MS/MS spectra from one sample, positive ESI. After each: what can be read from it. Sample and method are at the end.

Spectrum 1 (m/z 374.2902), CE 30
strong (>30%): 74.0963 [C4H12N+] 88.1121 [C5H14N+] 102.1276 [C6H16N+] 141.9911 190.8008 290.8117 296.7884 363.4265
Tentative composition C20H40NO5+. The spectrum may be mixed. Observed at 600 s.
Chance of each structure for C20H36O5 [M+NH4]+: PGF1alpha (LMFA03010137), CCCCCC(O)C=CC1C(O)CC(O)C1CCCCCCC(=O)O 0.15 | not listed 0.85

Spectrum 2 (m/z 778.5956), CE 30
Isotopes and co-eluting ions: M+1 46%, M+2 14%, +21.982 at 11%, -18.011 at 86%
strong (>30%): 339.2892 [C21H39O3+]
medium (5-30%): 164.0084 339.3416 340.2951 637.5192
weak (<5%): 120.9655
Tentative composition C42H85NO9P+. Observed at 809 s.

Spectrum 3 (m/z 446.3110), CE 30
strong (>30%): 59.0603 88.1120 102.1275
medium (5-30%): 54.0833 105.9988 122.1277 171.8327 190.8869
Low-mass fragments fit 102.1275 C6H16N+, 88.1120 C5H14N+, 59.0603 C2H7N2+. No formula scored well. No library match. The spectrum may be mixed. Observed at 643 s.

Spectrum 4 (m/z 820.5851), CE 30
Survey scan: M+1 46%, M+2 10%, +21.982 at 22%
strong (>30%): 184.0731 [C5H15NO4P+]
weak (<5%): 86.0965 304.6357
Ion C47H83NO8P+, likely [M+H]+ of C47H82NO8P; structure open. Class: Glycerophospholipids. Observed at 598 s.

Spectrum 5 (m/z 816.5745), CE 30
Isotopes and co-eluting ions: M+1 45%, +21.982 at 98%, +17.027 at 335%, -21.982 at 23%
strong (>30%): 102.0551 [C4H8NO2+] 589.5182 [C38H69O4+] 617.5509 [C40H73O4+]
medium (5-30%): 95.0854 [C7H11+] 123.1168 [C9H15+] 135.1175 [C10H15+] 184.0728 [C5H15NO4P+] 618.5423
A weak lead: PS 38:2, C44H82NO10P, [M+H]+. Observed at 772 s.

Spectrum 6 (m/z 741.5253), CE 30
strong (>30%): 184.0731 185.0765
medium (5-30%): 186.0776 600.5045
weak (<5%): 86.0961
Composition C41H75NO8P+; not identified further. Class: Glycerophospholipids. What was isolated is the M+1 isotope of that ion. The spectrum may be mixed. Observed at 640 s.

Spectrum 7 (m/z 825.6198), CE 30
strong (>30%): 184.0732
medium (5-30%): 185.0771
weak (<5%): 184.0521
Tentative composition C47H87NO8P+. Observed at 854 s.

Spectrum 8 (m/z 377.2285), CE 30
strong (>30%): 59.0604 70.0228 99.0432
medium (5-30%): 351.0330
Tentative composition C20H34NaO5+. Another ion of the same compound would help confirm this. Much of the strong signal is not assigned to this ion. The spectrum may be mixed. Observed at 804 s.

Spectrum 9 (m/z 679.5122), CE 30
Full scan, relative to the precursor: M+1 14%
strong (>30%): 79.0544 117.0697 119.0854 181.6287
Tentative composition C43H68NO5+. Observed at 612 s.

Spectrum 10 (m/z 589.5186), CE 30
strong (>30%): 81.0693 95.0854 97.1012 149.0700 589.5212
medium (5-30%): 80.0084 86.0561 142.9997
Tentative composition C38H69O4+. The spectrum may be mixed. Observed at 614 s.

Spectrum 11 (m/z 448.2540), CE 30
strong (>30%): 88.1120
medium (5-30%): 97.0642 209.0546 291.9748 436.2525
Low-mass fragments fit 97.0642 C6H9O+, 88.1120 C5H14N+. No formula scored well. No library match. The spectrum may be mixed. Observed at 650 s.

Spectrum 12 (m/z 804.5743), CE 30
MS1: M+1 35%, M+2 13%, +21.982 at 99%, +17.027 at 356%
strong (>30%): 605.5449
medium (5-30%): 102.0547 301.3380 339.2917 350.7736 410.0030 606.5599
Tentative composition C43H83NO10P+. Observed at 819 s.

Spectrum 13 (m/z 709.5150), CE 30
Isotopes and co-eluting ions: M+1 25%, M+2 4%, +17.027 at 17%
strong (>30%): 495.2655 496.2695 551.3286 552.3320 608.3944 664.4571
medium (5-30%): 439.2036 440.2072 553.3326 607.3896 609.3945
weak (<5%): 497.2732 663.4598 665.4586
Precursor loses C2H7N to 664.4571. Tentative formulas, best first: C43H69N2O6+, score 0.11. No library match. Observed at 847 s.

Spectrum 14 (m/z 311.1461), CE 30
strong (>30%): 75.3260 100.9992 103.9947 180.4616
Tentative composition C14H24NaO6+. Another ion of the same compound would help confirm this. Much of the strong signal is not assigned to this ion. The spectrum may be mixed. Observed at 700 s.

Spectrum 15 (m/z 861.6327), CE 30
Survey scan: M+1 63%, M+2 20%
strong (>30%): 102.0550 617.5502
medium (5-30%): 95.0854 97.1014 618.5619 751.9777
Low-mass fragments fit 102.0550 C4H8NO2+, 97.1014 C7H13+, 95.0854 C7H11+. No formula scored well. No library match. Observed at 771 s.

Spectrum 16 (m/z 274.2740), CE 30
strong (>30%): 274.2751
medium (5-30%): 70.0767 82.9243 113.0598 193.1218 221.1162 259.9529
Tentative composition C16H36NO2+. The spectrum may be mixed. Observed at 754 s.

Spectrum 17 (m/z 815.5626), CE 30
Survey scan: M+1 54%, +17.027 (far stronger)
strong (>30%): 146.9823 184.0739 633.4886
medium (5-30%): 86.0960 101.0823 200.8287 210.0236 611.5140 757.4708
Tentative composition C44H81NO10P+. What was isolated is the M+1 isotope of that ion. Observed at 588 s.

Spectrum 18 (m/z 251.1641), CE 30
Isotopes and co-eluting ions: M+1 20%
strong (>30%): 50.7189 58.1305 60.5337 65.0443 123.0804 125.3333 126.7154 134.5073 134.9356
Tentative composition C15H23O3+. Much of the strong signal is not assigned to this ion. Observed at 837 s.

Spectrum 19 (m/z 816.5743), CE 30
strong (>30%): 146.9817 184.0728 [C5H15NO4P+] 633.4844 [C35H70O7P+]
medium (5-30%): 86.0966 [C5H12N+] 139.8569 274.0619 [C14H13NO3P+] 509.2763 611.5101 627.5303 634.4879 757.4822
A weak lead: PS 38:2, C44H82NO10P, [M+H]+. This spectrum alone may not be enough to confirm it. The spectrum may be mixed. Observed at 595 s.

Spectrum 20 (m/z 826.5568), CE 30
strong (>30%): 184.0732 [C5H15NO4P+]
medium (5-30%): 185.0765 186.0776 222.0135
Tentative composition C45H81NO10P+. Class: Glycerophospholipids. The spectrum may be mixed. Observed at 819 s.
Chance of each structure for C45H80NO10P [M+H]+: CCCCCCCCCCCCCCCCC(=O)OCC(COP(=O)([O-])OCC[N+](C)(C)C)OC(=O)CCCC=CCC1C=CC(=O)C1C=CC(O)CCCCC 0.13 | CCCCCCCCCCCCCCCCC(=O)OC(COC(=O)CCCC=CCC1C=CC(=O)C1C=CC(O)CCCCC)COP(=O)([O-])OCC[N+](C)(C)C 0.07 | not listed 0.80

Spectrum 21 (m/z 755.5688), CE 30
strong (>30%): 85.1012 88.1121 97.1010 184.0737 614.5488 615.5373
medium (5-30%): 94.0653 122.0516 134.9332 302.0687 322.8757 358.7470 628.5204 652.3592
Precursor loses C2H8NO4P to 614.5488. Low-mass fragments fit 97.1010 C7H13+, 94.0653 C6H8N+, 88.1121 C5H14N+, 85.1012 C6H13+. No formula scored well. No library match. Observed at 856 s.

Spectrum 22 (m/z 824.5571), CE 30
strong (>30%): 184.0732
weak (<5%): 162.9559 [C2H5KO4P+]
A weak lead: PC 36:2, C44H84NO8P, [M+K]+. Another ion of the same compound would help confirm this. The spectrum may be mixed. Observed at 795 s.

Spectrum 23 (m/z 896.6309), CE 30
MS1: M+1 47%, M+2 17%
strong (>30%): 369.2624 [C21H37O5+]
medium (5-30%): 95.0854 [C7H11+] 97.0286 [C5H5O2+] 97.1012 [C7H13+] 109.0284 [C6H5O2+] 109.1016 [C8H13+] 111.1170 [C8H15+] 127.0398 145.0497 [C6H9O4+] 274.8417 313.2754 [C22H35N+•] 387.2751 [C24H37NO3+•] 427.7000 744.3347
Tentative composition C46H90NO15+. Observed at 641 s.

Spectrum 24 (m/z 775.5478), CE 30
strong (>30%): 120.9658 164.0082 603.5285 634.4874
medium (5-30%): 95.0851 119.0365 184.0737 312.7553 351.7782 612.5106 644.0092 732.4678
Tentative composition C42H80O10P+. The spectrum may be mixed. Observed at 652 s.

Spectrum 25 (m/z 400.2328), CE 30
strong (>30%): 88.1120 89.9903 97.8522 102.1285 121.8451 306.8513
Tentative composition C20H34NO7+. Much of the strong signal is not assigned to this ion. The spectrum may be mixed. Observed at 618 s.

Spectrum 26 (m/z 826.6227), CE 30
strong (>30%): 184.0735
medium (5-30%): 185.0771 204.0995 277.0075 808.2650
Tentative composition C47H87NO8P+. Observed at 854 s.

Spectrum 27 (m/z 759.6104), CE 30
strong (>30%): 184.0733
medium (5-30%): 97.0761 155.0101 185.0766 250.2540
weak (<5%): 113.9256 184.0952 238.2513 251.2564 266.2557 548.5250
Tentative composition C43H85NO7P+. The spectrum may be mixed. Observed at 852 s.

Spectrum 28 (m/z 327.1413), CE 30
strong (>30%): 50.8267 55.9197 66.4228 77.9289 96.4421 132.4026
Tentative composition C14H24NaO7+. Another ion of the same compound would help confirm this. Much of the strong signal is not assigned to this ion. The spectrum may be mixed. Observed at 632 s.

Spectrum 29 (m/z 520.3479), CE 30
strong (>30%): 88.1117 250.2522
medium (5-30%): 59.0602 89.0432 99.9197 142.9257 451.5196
Low-mass fragments fit 88.1117 C5H14N+, 59.0602 C2H7N2+. No formula scored well. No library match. The spectrum may be mixed. Observed at 781 s.

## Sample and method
Species: Caenorhabditis elegans
Instrument: Thermo Orbitrap ID-X Tribrid
Study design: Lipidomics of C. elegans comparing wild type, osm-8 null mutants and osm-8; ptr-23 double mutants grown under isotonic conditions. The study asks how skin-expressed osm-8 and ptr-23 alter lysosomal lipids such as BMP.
Time: day 1 adult
Method: positive mode lipidomics, C18
Medium: NGM plates with OP50, 51 mM NaCl
Genotype: osm-8(dr170) mutant
Material: whole worms (day 1 adults)
Title: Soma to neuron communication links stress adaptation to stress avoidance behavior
